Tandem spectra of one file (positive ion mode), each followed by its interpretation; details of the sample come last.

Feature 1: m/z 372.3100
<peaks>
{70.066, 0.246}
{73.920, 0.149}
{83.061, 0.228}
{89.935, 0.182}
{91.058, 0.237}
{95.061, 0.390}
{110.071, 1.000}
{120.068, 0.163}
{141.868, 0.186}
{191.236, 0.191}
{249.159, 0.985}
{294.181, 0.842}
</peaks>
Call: By mass alone: 95.061 C5H7N2+, 83.061 C4H7N2+, 70.066 C4H8N+. No confident formula. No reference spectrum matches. Elutes at 2.1 min.

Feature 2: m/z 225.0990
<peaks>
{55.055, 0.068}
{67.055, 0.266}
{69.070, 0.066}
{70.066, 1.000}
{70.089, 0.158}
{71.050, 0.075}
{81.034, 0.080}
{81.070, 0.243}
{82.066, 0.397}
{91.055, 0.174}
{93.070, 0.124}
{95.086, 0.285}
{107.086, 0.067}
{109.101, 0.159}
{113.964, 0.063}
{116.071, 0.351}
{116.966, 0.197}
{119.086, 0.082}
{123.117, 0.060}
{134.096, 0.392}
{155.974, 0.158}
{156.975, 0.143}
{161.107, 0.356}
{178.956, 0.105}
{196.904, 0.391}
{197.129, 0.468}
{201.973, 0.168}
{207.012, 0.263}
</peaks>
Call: By mass alone: 116.071 C5H10NO2+, 109.101 C8H13+, 107.086 C8H11+, 95.086 C7H11+, 93.070 C7H9+, 91.055 C7H7+, 82.066 C5H8N+, 81.070 C6H9+, 70.066 C4H8N+, 69.070 C5H9+, 67.055 C5H7+, 55.055 C4H7+. No confident formula. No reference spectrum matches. Elutes at 2.2 min.

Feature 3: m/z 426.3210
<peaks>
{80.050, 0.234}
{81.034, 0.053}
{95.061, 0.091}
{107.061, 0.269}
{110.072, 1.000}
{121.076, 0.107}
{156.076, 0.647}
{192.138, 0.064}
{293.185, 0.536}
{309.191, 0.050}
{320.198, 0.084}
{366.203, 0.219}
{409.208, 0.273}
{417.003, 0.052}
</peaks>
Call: Best ion formula, uncertain: C24H44NO5+. Elutes at 2.2 min.

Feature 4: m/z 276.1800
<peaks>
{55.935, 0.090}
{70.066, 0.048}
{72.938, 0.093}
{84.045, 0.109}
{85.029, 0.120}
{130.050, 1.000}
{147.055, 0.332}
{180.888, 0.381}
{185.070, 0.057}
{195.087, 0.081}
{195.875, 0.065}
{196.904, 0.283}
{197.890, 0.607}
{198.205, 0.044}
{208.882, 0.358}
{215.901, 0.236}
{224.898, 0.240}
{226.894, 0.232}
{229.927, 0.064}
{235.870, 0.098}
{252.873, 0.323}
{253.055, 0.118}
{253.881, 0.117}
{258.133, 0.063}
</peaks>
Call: Reads as inorganic or metal-containing ion. Elutes at 2.2 min.

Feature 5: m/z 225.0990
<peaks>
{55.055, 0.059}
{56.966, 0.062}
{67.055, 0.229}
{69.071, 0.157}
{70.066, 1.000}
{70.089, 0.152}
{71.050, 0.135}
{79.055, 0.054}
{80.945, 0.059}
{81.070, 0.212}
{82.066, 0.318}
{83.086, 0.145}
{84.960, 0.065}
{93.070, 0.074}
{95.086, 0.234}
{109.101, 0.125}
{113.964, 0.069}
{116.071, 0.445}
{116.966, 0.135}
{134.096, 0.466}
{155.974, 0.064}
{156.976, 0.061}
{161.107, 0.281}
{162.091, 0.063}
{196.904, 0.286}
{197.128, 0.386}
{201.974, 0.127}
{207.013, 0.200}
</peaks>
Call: By mass alone: 116.071 C5H10NO2+, 109.101 C8H13+, 95.086 C7H11+, 93.070 C7H9+, 83.086 C6H11+, 82.066 C5H8N+, 81.070 C6H9+, 79.055 C6H7+, 70.066 C4H8N+, 69.071 C5H9+, 67.055 C5H7+, 55.055 C4H7+. No confident formula. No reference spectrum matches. Elutes at 2.2 min.

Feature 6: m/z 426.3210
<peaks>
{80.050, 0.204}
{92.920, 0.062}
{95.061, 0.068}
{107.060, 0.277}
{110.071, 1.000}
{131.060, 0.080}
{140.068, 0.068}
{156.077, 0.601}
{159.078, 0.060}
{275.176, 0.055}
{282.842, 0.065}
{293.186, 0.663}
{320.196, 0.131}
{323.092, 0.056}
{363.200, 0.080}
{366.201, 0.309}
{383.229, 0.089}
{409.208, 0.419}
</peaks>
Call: Best ion formula, uncertain: C24H44NO5+. Elutes at 2.2 min.

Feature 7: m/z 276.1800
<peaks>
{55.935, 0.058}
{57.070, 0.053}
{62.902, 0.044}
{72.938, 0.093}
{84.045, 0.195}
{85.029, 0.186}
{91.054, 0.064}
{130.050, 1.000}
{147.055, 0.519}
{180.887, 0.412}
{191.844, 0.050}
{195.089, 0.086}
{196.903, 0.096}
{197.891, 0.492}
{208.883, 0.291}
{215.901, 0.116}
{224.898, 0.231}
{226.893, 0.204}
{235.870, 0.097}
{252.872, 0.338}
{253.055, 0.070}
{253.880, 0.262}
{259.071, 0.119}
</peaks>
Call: Reads as inorganic or metal-containing ion. This scan alone may not settle the call. Elutes at 2.2 min.

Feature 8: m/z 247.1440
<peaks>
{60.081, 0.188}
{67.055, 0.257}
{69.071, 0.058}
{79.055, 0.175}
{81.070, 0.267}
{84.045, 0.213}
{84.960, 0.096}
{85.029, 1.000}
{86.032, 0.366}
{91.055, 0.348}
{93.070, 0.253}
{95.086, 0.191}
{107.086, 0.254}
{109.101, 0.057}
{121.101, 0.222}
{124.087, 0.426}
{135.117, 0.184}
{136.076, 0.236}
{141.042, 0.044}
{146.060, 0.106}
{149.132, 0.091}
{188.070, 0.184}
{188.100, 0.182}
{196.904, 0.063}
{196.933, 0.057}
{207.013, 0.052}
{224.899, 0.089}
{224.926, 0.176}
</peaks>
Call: Best ion formula, uncertain: C14H19N2O2+. Elutes at 2.2 min.
Assigned peaks: 60.081: C3H10N+; 67.055: C5H7+; 69.071: C5H9+; 79.055: C6H7+; 81.070: C6H9+; 84.045: C4H6NO+; 85.029: C4H5O2+; 91.055: C7H7+; 93.070: C7H9+; 95.086: C7H11+; 107.086: C8H11+; 109.101: C8H13+; 121.101: C9H13+; 135.117: C10H15+; 136.076: C8H10NO+; 146.060: C9H8NO+; 149.132: C11H17+ (C3H2N2O2 lost); 188.070: C11H10NO2+ (C3H9N lost)

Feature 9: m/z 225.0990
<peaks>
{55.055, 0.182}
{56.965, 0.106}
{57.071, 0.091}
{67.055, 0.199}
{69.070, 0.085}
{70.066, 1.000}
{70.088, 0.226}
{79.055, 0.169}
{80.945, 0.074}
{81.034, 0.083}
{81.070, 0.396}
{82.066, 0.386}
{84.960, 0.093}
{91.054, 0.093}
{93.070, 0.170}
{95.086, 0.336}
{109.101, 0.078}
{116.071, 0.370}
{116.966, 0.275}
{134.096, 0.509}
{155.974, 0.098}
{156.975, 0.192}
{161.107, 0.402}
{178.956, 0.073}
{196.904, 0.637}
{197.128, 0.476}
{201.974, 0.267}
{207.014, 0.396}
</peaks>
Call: By mass alone: 116.071 C5H10NO2+, 109.101 C8H13+, 95.086 C7H11+, 93.070 C7H9+, 91.054 C7H7+, 82.066 C5H8N+, 81.070 C6H9+, 79.055 C6H7+, 70.066 C4H8N+, 69.070 C5H9+, 67.055 C5H7+, 57.071 C4H9+, 55.055 C4H7+. No confident formula. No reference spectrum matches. Elutes at 2.2 min.

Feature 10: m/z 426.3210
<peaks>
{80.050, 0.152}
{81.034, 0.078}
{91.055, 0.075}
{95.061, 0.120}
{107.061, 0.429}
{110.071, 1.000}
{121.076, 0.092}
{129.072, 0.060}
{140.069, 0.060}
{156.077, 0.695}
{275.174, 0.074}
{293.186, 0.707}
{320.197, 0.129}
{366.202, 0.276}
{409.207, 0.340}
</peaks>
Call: Best ion formula, uncertain: C24H44NO5+. Elutes at 2.2 min.

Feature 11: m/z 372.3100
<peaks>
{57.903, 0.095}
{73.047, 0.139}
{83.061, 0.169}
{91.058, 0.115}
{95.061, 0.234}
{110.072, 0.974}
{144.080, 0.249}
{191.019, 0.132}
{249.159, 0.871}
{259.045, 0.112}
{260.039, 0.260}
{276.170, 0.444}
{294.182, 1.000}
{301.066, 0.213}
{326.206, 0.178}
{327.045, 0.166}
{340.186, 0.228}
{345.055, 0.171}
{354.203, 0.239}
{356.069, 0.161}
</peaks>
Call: By mass alone: 95.061 C5H7N2+, 83.061 C4H7N2+. No confident formula. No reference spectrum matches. Elutes at 2.2 min.

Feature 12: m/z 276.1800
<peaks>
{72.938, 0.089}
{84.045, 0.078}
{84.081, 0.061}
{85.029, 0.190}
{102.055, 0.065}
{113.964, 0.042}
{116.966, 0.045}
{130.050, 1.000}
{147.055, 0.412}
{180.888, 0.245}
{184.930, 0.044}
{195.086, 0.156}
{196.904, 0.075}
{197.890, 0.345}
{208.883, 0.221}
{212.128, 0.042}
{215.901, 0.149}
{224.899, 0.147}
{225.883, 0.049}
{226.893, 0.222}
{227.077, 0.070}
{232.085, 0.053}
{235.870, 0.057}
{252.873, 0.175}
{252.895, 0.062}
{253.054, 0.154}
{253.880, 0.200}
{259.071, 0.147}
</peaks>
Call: Reads as inorganic or metal-containing ion. This scan alone may not settle the call. Elutes at 2.2 min.

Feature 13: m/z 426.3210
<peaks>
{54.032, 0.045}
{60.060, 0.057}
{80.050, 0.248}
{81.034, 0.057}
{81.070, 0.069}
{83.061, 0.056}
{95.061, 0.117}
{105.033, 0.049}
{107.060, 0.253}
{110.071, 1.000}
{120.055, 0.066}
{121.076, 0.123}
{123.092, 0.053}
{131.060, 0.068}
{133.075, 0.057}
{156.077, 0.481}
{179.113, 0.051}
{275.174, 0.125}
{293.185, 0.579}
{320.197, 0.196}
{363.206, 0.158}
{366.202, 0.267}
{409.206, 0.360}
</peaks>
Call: Best ion formula, uncertain: C24H44NO5+. Elutes at 2.2 min.

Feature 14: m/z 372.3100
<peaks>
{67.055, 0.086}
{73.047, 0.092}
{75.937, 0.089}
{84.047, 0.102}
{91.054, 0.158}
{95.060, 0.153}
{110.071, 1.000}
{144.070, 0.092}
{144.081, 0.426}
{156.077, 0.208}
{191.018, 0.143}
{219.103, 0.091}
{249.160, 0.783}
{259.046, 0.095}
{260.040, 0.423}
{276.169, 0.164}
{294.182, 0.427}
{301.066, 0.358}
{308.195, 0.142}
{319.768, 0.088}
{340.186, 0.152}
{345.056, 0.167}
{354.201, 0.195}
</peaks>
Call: By mass alone: 144.081 C10H10N+, 95.060 C5H7N2+, 67.055 C5H7+. No confident formula. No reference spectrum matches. Elutes at 2.2 min.

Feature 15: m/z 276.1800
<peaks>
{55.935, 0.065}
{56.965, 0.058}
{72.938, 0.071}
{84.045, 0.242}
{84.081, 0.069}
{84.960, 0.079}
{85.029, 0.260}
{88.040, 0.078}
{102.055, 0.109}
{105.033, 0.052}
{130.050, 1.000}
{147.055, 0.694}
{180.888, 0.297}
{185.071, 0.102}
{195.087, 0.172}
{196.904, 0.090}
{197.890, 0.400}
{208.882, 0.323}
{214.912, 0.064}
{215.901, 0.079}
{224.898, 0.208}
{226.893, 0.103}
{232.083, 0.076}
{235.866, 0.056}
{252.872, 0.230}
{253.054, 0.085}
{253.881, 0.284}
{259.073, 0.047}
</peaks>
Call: Reads as inorganic or metal-containing ion. This scan alone may not settle the call. Elutes at 2.2 min.

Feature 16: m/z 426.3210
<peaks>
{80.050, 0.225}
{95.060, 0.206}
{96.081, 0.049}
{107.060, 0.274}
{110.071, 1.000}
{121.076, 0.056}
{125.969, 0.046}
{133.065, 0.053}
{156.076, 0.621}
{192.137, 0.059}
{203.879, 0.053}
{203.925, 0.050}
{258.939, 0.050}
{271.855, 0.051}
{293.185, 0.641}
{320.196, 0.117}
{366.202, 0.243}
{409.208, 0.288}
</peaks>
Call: Best ion formula, uncertain: C24H44NO5+. Elutes at 2.3 min.

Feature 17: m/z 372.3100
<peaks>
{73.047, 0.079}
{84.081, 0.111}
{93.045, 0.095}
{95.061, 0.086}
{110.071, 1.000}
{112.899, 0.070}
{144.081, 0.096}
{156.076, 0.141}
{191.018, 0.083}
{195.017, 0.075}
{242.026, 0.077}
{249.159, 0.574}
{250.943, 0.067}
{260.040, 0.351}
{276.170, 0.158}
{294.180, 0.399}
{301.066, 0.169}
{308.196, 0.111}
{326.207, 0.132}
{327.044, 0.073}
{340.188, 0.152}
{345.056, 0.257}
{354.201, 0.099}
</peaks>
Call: By mass alone: 144.081 C10H10N+, 95.061 C5H7N2+, 84.081 C5H10N+. No confident formula. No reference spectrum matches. Elutes at 2.3 min.

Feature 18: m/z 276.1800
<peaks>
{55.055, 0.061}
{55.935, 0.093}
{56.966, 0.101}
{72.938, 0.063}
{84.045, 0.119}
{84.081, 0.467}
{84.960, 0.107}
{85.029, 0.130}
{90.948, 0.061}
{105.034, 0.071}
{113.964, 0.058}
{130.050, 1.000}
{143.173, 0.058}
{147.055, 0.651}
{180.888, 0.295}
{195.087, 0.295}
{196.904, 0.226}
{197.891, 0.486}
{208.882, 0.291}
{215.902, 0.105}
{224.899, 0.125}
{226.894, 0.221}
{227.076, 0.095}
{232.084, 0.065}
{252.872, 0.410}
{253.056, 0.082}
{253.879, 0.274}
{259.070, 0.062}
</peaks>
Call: Reads as inorganic or metal-containing ion. This scan alone may not settle the call. Elutes at 2.3 min.

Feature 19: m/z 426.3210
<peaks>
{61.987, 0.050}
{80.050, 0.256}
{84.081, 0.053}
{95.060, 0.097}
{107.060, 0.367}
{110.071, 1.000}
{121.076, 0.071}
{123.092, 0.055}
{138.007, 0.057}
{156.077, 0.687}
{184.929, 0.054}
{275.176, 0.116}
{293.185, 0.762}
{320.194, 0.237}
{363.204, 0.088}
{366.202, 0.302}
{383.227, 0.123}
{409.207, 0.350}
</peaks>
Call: Best ion formula, uncertain: C24H44NO5+. Elutes at 2.3 min.

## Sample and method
Species: Papio
MS platform: Q Exactive
Preparation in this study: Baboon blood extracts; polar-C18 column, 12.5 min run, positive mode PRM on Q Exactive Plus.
Material: blood
Method: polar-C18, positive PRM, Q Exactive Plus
Data set: Massive UTEP BB Pos PRM 04192019
